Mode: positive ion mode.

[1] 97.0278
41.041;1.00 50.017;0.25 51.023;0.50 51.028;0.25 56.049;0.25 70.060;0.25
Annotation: Ion formula probably C5H5O2+. This scan alone may not settle the call. Much of the strong signal is not assigned to this ion. Retention 428 s.

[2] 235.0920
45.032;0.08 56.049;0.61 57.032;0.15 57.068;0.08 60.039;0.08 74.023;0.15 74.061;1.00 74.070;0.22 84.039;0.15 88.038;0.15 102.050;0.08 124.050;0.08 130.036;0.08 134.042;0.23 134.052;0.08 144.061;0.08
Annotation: Ion formula probably C8H15N2O6+. This scan alone may not settle the call. Retention 428 s.

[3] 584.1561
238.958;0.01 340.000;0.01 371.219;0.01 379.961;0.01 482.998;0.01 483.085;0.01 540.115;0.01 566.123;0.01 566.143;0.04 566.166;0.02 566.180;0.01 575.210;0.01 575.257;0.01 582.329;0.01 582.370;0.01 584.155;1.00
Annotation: Composition C20H35KNO16+; not identified further. This ion alone may not settle the call. Retention 428 s.

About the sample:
Source: Homo sapiens
Acquired on: ABI Sciex 6600 TripleTOF
Material: Cultured cells
Genotype: wild type
Strain: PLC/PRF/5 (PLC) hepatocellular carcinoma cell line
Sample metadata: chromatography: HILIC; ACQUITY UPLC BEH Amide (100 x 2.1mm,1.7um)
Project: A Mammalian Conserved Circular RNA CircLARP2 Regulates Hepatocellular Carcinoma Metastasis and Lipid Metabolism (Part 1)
